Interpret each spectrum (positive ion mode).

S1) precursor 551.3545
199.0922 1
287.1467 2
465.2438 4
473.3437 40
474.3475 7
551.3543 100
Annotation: Tentative composition C29H52NaO8+. Eluted at 505 s.

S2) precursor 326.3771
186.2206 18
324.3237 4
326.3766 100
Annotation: Tentatively Didecyl-dimethylammonium, CCCCCCCCCC[N+](C)(C)CCCCCCCCCC or a related isomer (C22H48N, [M]+). Likely class: Organonitrogen compounds. This scan alone may not settle the call. Eluted at 507 s.
Ranked candidates for C22H48N [M]+: Didecyl-dimethylammonium, CCCCCCCCCC[N+](C)(C)CCCCCCCCCC: 0.54; none of these: 0.46

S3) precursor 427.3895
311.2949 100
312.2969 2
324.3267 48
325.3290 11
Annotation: Tentatively carboxymethyl-dimethyl-[3-(octadecanoylamino)propyl]azanium, CCCCCCCCCCCCCCCCCC(=O)NCCC[N+](C)(C)CC(=O)[O-] or a related isomer (C25H50N2O3, [M+H]+). Eluted at 510 s.
Ranked candidates for C25H50N2O3 [M+H]+: carboxymethyl-dimethyl-[3-(octadecanoylamino)propyl]azanium, CCCCCCCCCCCCCCCCCC(=O)NCCC[N+](C)(C)CC(=O)[O-]: 0.53; none of these: 0.47

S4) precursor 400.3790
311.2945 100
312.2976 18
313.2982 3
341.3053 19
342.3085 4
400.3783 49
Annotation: Losses from the precursor: C3H9N to 341.3053. Tentatively 2-hydroxyethyl-dimethyl-(2-octadecanoyloxyethyl)azanium, CCCCCCCCCCCCCCCCCC(=O)OCC[N+](C)(C)CCO or a related isomer (C24H50NO3, [M]+). Eluted at 520 s.
Ranked candidates for C24H50NO3 [M]+: 2-hydroxyethyl-dimethyl-(2-octadecanoyloxyethyl)azanium, CCCCCCCCCCCCCCCCCC(=O)OCC[N+](C)(C)CCO: 0.58; none of these: 0.42

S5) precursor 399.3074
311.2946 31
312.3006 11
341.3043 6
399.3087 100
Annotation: Tentatively 2-[2-[2-(2-tridecan-7-yloxyethoxy)ethoxy]ethoxy]ethanol, CCCCCCC(CCCCCC)OCCOCCOCCOCCO or a related isomer (C21H44O5, [M+Na]+). Likely class: Organooxygen compounds. This ion alone may not settle the call. Eluted at 534 s.

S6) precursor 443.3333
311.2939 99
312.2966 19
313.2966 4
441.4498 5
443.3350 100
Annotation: Losses from the precursor: C5H8O4 to 311.2939. Ion C23H48NaO6+, likely [M+Na]+ of C23H48O6; structure open. This ion alone may not settle the call. Eluted at 535 s.

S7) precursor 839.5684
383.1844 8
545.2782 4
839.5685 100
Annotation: Tentative composition C41H84NaO15+. This scan alone may not settle the call. Eluted at 536 s.
Ranked candidates for C41H84O15 [M+Na]+: CCCCCCCCCCCCCOCCOCCOCCOCCOCCOCCOCCOCCOCCOCCOCCOCCOCCOCCO: 0.29; CC(C)CCCCCCCCCCOCCOCCOCCOCCOCCOCCOCCOCCOCCOCCOCCOCCOCCOCCO: 0.03; none of these: 0.68

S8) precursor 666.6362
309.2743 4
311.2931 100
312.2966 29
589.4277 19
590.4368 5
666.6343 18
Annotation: Tentative composition C42H84NO4+. Eluted at 590 s.
Ranked candidates for C42H84NO4 [M]+: dimethylbis[2-(octadecanoyloxy)ethyl]azanium, CCCCCCCCCCCCCCCCCC(=O)OCC[N+](C)(C)CCOC(=O)CCCCCCCCCCCCCCCCC: 0.22; none of these: 0.78

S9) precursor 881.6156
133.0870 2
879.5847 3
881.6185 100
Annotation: Composition C44H90NaO15+; not identified further. This ion alone may not settle the call. Eluted at 617 s.

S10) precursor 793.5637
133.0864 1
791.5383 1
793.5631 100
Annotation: Composition C40H82NaO13+; not identified further. This ion alone may not settle the call. Eluted at 620 s.

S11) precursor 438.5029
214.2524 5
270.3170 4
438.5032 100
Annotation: Fragment formulas: 270.3170 C18H40N+, 214.2524 C14H32N+. Tentatively dodecyl-hexadecyl-dimethylazanium, CCCCCCCCCCCCCCCC[N+](C)(C)CCCCCCCCCCCC or a related isomer (C30H64N, [M]+). Likely class: Organonitrogen compounds. Eluted at 644 s.
Ranked candidates for C30H64N [M]+: dodecyl-hexadecyl-dimethylazanium, CCCCCCCCCCCCCCCC[N+](C)(C)CCCCCCCCCCCC: 0.69; none of these: 0.31

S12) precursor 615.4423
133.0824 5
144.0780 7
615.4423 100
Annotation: Tentatively CCCCCCCCCCCCCCCCCC(=O)OCCOCCOCCOCCOCCOCCOCCO or a related isomer (C32H64O9, [M+Na]+). Likely class: Fatty Acyls. This ion alone may not settle the call. Eluted at 652 s.

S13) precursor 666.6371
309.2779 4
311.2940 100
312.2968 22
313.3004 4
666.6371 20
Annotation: Tentative composition C42H84NO4+. Eluted at 655 s.
Ranked candidates for C42H84NO4 [M]+: dimethylbis[2-(octadecanoyloxy)ethyl]azanium, CCCCCCCCCCCCCCCCCC(=O)OCC[N+](C)(C)CCOC(=O)CCCCCCCCCCCCCCCCC: 0.30; none of these: 0.70

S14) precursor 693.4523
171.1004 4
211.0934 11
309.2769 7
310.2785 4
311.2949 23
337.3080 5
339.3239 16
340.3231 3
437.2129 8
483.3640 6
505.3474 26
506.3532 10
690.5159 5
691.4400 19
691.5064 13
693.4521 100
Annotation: Fragments: 339.3239 C22H43O2+, 311.2949 C20H39O2+, 211.0934 C9H16NaO4+. Tentative composition C37H66NaO10+. Eluted at 655 s.

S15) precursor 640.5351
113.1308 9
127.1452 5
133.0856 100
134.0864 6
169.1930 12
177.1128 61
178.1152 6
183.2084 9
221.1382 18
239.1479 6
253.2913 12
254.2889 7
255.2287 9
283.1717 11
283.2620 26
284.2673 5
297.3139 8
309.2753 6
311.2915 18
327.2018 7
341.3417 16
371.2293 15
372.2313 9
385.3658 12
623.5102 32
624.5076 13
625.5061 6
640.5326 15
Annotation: Losses from the precursor: NH3 to 623.5102. Tentatively CCCCCCCCCCCCCCCCCCOCCOCCOCCOCCOCCOCCOCCOCCO or a related isomer (C34H70O9, [M+NH4]+). Eluted at 680 s.
Ranked candidates for C34H70O9 [M+NH4]+: CCCCCCCCCCCCCCCCCCOCCOCCOCCOCCOCCOCCOCCOCCO: 0.50; none of these: 0.50

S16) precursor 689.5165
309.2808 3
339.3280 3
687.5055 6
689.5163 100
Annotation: Tentative composition C38H74O8P+. This scan alone may not settle the call. Eluted at 681 s.

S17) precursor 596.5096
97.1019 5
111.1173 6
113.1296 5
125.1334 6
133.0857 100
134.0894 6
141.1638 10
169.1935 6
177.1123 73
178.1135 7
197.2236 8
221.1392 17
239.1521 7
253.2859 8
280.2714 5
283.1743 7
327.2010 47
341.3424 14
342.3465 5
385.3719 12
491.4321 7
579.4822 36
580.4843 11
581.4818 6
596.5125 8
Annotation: Losses from the precursor: NH3 to 579.4822. Main product ions: 579.4822 C32H67O8+, 491.4321 C28H59O6+, 327.2010 C14H31O8+, 283.1743 C12H27O7+, 253.2859 C18H37+, 141.1638 C10H21+. Tentatively CCCCCCCCCCCCCCCCCCOCCOCCOCCOCCOCCOCCOCCO or a related isomer (C32H66O8, [M+NH4]+). Likely class: Organooxygen compounds. Eluted at 683 s.
Ranked candidates for C32H66O8 [M+NH4]+: CCCCCCCCCCCCCCCCCCOCCOCCOCCOCCOCCOCCOCCO: 0.52; none of these: 0.48

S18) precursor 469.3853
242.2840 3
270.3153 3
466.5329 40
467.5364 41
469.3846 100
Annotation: Composition C26H54NaO5+; not identified further. This ion alone may not settle the call. Eluted at 690 s.

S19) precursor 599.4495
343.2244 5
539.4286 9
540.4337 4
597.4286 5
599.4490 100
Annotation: Losses from the precursor: C2H4O2 to 539.4286. Ion C32H64NaO8+, likely [M+Na]+ of C32H64O8; structure open. This ion alone may not settle the call. Eluted at 699 s.

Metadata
Species named by the depositors: Homo sapiens
Acquired on: maXis
This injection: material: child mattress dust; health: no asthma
Dataset: Mattress Dust
Keywords: asthma
